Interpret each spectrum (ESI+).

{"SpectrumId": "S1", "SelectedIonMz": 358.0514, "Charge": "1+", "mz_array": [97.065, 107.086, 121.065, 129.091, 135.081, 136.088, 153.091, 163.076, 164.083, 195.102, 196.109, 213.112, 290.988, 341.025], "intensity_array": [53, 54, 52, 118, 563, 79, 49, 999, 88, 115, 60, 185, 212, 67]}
Formula candidates: C14H17NO6PS+ (91% of fragment height); C15H17ClNO5S+ (91% of fragment height). The first would be C14H16NO6PS as [M+H]+. If C14H17NO6PS+: assigned ions: 341.025 C14H14O6PS+, 290.988 C13H8O4PS+, 195.102 C11H15O3+, 163.076 C10H11O2+, 153.091 C9H13O2+, 135.081 C9H11O+, 129.091 C7H13O2+, 121.065 C8H9O+, 107.086 C8H11+, 97.065 C6H9O+. Observed at 8.1 min.

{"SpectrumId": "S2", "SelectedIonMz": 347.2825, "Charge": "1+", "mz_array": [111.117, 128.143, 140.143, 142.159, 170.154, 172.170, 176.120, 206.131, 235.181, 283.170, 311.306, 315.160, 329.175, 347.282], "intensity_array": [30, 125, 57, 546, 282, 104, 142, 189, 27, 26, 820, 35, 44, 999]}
Mass differences fit HCl to 311.306. By mass alone: 172.170 C10H22NO+, 170.154 C10H20NO+, 142.159 C9H20N+, 140.143 C9H18N+, 128.143 C8H18N+. Observed at 9.0 min.

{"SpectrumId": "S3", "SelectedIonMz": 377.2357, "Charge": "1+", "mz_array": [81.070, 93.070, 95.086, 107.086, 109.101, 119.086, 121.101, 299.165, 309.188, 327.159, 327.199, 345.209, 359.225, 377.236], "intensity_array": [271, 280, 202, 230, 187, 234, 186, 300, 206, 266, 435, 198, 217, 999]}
Mass differences fit H2O to 359.225, CH4O to 345.209. By mass alone: 121.101 C9H13+, 119.086 C9H11+, 109.101 C8H13+, 107.086 C8H11+, 95.086 C7H11+, 93.070 C7H9+, 81.070 C6H9+. Observed at 8.8 min.

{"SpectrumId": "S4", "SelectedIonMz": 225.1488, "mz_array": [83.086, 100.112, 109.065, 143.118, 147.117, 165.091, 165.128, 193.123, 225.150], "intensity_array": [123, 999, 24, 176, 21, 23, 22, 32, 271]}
Composition C13H21O3+; not identified further. A better scan would help confirm this. Observed at 8.5 min.

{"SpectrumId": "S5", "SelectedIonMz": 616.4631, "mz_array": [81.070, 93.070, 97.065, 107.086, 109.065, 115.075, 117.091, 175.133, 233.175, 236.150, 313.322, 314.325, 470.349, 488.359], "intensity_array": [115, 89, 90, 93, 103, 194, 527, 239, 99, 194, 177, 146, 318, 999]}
Ion formula probably C30H66NO11+. Observed at 9.1 min.

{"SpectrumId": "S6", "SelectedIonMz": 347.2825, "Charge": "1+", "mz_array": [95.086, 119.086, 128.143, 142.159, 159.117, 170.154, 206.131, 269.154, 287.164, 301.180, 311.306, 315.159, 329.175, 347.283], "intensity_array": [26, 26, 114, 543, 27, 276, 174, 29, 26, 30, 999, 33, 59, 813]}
Mass differences fit HCl to 311.306. By mass alone: 170.154 C10H20NO+, 142.159 C9H20N+, 128.143 C8H18N+. Observed at 8.9 min.

{"SpectrumId": "S7", "SelectedIonMz": 311.3058, "mz_array": [101.060, 109.065, 129.055, 140.143, 165.128, 172.170, 181.086, 213.196, 233.154, 237.127, 251.165, 261.149, 279.160, 311.306], "intensity_array": [376, 140, 455, 749, 114, 439, 76, 245, 188, 62, 88, 187, 215, 999], "ann": ["", "C7H9O+", "", "C9H18N+ loss of C10H21NO", "C11H17O+ loss of C8H22N2", "C10H22NO+ loss of C9H17N", "", "C12H25N2O+ loss of C7H14", "", "", "", "", "", "C19H39N2O+ precursor"]}
Likely formula C19H38N2O ([M+H]+, ion C19H39N2O+). A better scan would help confirm this. Observed at 8.8 min.

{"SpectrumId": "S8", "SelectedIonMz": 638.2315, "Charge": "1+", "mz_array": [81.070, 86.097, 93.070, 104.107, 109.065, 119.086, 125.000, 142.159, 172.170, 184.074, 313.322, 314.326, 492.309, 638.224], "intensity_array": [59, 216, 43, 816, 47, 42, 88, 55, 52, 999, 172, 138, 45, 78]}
By mass alone: 172.170 C10H22NO+, 142.159 C9H20N+, 104.107 C5H14NO+, 86.097 C5H12N+, 81.070 C6H9+. Often a marker: 104.107 (choline); isomers are possible. Observed at 9.1 min.

{"SpectrumId": "S9", "SelectedIonMz": 410.2174, "Charge": "1+", "mz_array": [133.101, 269.154, 287.164, 297.149, 315.159, 329.175, 333.170, 343.154, 347.185, 357.207, 361.165, 375.180, 375.218, 393.190], "intensity_array": [319, 311, 320, 362, 621, 341, 417, 478, 475, 344, 617, 999, 476, 752], "ann": ["C10H13+", "C18H21O2+ loss of C3H11NO5", "C18H23O3+ loss of C3H9NO4", "C19H21O3+ loss of C2H11NO4", "C19H23O4+ loss of C2H9NO3", "C20H25O4+ loss of CH7NO3", "C19H25O5+ loss of C2H7NO2", "C20H23O5+ loss of CH9NO2", "C20H27O5+ loss of CH5NO2", "", "C20H25O6+ loss of CH7NO", "C21H27O6+ loss of H2O + NH3", "", ""]}
Likely formula C21H28O7 ([M+NH4]+, ion C21H32NO7+). A better scan would help confirm this. Observed at 8.4 min.

{"SpectrumId": "S10", "SelectedIonMz": 558.4216, "Charge": "1+", "mz_array": [81.070, 95.049, 97.065, 99.081, 101.096, 107.085, 109.065, 115.076, 117.091, 175.133, 225.197, 226.200, 233.175, 291.218], "intensity_array": [42, 49, 78, 69, 41, 44, 48, 229, 999, 434, 126, 73, 193, 46], "ann": ["C6H9+", "C6H7O+", "C6H9O+", "C6H11O+", "C6H13O+", "C8H11+", "C7H9O+", "C6H11O2+", "C6H13O2+", "C9H19O3+", "", "", "C12H25O4+", "C15H31O5+"]}
Tentatively PPG (9), CC(O)COC(C)COC(C)COC(C)COC(C)COC(C)COC(C)COC(C)COC(C)CO (C27H56O10, [M+NH4]+). Observed at 8.4 min.
Structure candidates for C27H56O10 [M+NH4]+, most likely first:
PPG (9), CC(O)COC(C)COC(C)COC(C)COC(C)COC(C)COC(C)COC(C)COC(C)CO 64%
something else 36%

{"SpectrumId": "S11", "SelectedIonMz": 438.2491, "Charge": "1+", "mz_array": [121.101, 133.101, 198.076, 325.180, 343.191, 353.212, 357.207, 371.186, 385.200, 389.152, 389.201, 403.214, 421.174, 421.234], "intensity_array": [394, 396, 430, 433, 500, 443, 414, 534, 486, 366, 409, 999, 413, 420], "ann": ["C9H13+", "C10H13+", "C9H12NO4+", "C21H25O3+ loss of C2H11NO4", "C21H27O4+ loss of C2H9NO3", "", "C22H29O4+ loss of CH7NO3", "C22H27O5+ loss of CH9NO2", "", "", "", "", "", ""]}
Composition C23H36NO7+; not identified further. Observed at 8.5 min.

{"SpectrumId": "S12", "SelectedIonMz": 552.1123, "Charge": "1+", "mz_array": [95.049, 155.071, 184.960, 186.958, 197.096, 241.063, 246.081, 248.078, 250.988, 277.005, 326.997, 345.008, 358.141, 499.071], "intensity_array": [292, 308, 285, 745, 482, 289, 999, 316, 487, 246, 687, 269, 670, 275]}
By mass alone: 155.071 C8H11O3+, 95.049 C6H7O+. Observed at 8.6 min.

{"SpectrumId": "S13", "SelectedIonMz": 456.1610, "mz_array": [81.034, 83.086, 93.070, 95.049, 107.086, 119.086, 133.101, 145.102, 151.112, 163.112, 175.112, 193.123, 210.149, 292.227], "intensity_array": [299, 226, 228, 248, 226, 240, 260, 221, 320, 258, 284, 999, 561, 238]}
Formula candidates: C19H26N3O10+ (91% of fragment height); C28H23FNO4+ (91% of fragment height). The first would be C19H25N3O10 as [M+H]+. If C19H26N3O10+: fragment formulas: 210.149 C12H20NO2+, 193.123 C12H17O2+, 175.112 C12H15O+, 163.112 C11H15O+, 151.112 C10H15O+, 145.102 C11H13+, 133.101 C10H13+, 119.086 C9H11+, 107.086 C8H11+, 95.049 C6H7O+, 93.070 C7H9+, 83.086 C6H11+, 81.034 C5H5O+. Observed at 9.1 min.

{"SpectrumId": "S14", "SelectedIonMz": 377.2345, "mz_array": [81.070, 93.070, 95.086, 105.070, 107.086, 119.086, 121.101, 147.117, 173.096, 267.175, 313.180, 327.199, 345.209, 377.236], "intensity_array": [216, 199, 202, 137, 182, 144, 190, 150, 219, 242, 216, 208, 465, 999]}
Mass differences fit CH4O to 345.209. By mass alone: 147.117 C11H15+, 121.101 C9H13+, 119.086 C9H11+, 107.086 C8H11+, 105.070 C8H9+, 95.086 C7H11+, 93.070 C7H9+, 81.070 C6H9+. Observed at 9.1 min.

{"SpectrumId": "S15", "SelectedIonMz": 394.2226, "Charge": "1+", "mz_array": [140.038, 257.154, 271.169, 281.154, 299.164, 313.180, 317.175, 327.160, 331.191, 341.174, 345.170, 359.185, 359.224, 377.196], "intensity_array": [999, 132, 172, 147, 295, 217, 186, 255, 387, 197, 379, 415, 137, 521], "ann": ["", "C17H21O2+ loss of C4H11NO4", "C18H23O2+ loss of C3H9NO4", "C19H21O2+ loss of C2H11NO4", "C19H23O3+ loss of C2H9NO3", "C20H25O3+ loss of CH7NO3", "C19H25O4+ loss of C2H7NO2", "C20H23O4+ loss of CH9NO2", "C20H27O4+ loss of CH5NO2", "C21H25O4+ loss of 2 H2O + NH3", "C20H25O5+ loss of CH7NO", "C21H27O5+ loss of H2O + NH3", "", "C21H29O6+ loss of NH3"]}
Likely formula C21H28O6 ([M+NH4]+, ion C21H32NO6+). Observed at 8.7 min.

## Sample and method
Source given for the study: Ocean Environmental Samples
Mass spectrometer: Q Exactive
Study design: Environmental ocean samples from a plumes and blooms study were profiled by untargeted LC-MS on a Q Exactive. Domoic acid and related standards are included as reference compounds.
Run details: method: Q Exactive LC-MS
Project: 220420 PlumesBlooms EnvMetabOrbi
